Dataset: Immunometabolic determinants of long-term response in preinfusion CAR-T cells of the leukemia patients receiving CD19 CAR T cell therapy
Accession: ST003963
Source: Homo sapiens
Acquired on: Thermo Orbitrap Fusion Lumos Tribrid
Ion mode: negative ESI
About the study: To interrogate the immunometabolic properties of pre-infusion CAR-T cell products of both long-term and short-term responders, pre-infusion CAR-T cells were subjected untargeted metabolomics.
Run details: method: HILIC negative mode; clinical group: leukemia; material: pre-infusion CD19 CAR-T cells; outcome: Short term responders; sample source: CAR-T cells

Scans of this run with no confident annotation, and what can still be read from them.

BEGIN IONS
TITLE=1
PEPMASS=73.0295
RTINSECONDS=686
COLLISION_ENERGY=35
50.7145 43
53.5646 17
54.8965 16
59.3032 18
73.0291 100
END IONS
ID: The ion is C3H5O2-. May be an in-source fragment.

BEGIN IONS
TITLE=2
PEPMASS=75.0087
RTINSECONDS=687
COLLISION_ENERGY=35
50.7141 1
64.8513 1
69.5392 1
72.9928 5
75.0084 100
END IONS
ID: The ion is C2H3O3-. This scan alone may not settle the call.

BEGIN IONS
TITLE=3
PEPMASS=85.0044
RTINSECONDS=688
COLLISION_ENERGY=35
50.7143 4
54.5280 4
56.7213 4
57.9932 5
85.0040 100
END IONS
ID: The ion is C2HN2O2-. This scan alone may not settle the call.

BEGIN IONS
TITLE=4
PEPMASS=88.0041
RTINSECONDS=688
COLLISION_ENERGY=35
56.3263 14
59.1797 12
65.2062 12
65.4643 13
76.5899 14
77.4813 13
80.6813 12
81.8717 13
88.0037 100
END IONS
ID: The ion is C2H2NO3-. This scan alone may not settle the call.

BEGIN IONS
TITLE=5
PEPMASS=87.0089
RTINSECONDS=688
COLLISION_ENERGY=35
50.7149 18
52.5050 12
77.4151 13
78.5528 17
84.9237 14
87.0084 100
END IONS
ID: The ion is C3H3O3-. This scan alone may not settle the call.

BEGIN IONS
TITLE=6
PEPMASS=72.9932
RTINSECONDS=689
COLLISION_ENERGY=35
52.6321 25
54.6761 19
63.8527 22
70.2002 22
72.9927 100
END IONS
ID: The ion is C2HO3-. May be an in-source fragment. The spectrum may be mixed.

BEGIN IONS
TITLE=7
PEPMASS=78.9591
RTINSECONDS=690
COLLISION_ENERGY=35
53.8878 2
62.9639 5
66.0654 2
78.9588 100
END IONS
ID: Best ion formula, uncertain: CClO2-. This scan alone may not settle the call.

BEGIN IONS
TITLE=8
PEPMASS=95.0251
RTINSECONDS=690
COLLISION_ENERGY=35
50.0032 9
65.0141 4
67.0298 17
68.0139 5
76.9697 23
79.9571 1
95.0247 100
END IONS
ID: Ion C4H3N2O-, likely [M-H]- of C4H4N2O; structure open.
Peak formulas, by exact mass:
50.0032: C3N- (CH3NO lost)
65.0141: C3HN2- (CH2O lost)
67.0298: C3H3N2- (CO lost)
68.0139: C3H2NO- (HCN lost)
95.0247: precursor
Possible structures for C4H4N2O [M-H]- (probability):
Pyrimidone, Oc1ncccn1 (33%)
1H-imidazole-5-carbaldehyde, O=Cc1cnc[nH]1 (6%)
2-Hydroxypyrazine, O=c1cncc[nH]1 (5%)
1H-pyrimidin-6-one, O=c1ccnc[nH]1 (5%)
something else (51%)

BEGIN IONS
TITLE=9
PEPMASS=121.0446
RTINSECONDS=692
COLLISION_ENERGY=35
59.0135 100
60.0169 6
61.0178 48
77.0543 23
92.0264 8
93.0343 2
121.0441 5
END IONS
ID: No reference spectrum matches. No confident formula. The spectrum may be mixed.

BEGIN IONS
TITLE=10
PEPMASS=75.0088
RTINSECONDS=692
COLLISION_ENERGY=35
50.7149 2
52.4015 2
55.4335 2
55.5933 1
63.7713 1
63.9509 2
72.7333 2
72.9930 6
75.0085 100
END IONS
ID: The ion is C2H3O3-. This scan alone may not settle the call.

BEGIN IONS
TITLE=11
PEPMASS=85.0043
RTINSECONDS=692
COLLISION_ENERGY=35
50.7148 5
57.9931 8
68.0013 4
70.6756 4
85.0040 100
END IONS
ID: Ion C2HN2O2-, likely [M-H]- of C2H2N2O2; structure open.
Peak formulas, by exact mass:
57.9931: CNO2- (HCN lost)
68.0013: C2N2O-•
85.0040: precursor
Possible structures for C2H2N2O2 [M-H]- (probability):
1-cyano-N-hydroxyformamide, N#CC(=O)NO (31%)
Furoxan, [O-][n+]1ccno1 (7%)
something else (62%)

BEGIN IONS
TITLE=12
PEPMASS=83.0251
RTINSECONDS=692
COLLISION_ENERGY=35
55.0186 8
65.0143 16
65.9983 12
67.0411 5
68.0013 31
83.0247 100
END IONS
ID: The ion is C3H3N2O-. This scan alone may not settle the call.
Peak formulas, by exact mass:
65.0143: C3HN2- (H2O lost)
65.9983: C3NO- (NH3 lost)
68.0013: C2N2O-•
83.0247: precursor

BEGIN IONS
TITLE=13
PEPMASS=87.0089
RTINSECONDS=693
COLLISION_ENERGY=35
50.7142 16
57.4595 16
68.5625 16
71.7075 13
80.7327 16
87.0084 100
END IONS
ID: The ion is C3H3O3-. This scan alone may not settle the call.

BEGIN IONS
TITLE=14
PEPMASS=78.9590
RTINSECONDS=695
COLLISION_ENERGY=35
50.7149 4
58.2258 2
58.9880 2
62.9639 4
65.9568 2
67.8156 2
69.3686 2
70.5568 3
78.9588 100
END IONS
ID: Best ion formula, uncertain: CClO2-. This scan alone may not settle the call.

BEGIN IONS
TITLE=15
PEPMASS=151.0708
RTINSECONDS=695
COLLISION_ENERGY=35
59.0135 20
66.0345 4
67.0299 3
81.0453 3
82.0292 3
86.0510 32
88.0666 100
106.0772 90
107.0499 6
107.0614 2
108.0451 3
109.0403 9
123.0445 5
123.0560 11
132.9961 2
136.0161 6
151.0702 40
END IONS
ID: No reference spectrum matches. No confident formula. Small ions: 59.0135 C2H3O2-.

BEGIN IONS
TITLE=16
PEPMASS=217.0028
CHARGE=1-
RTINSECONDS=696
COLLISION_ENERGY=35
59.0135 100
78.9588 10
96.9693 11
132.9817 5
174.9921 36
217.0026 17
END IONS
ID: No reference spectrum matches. No confident formula. Precursor loses C2H2O to 174.9921. Small ions: 59.0135 C2H3O2-.
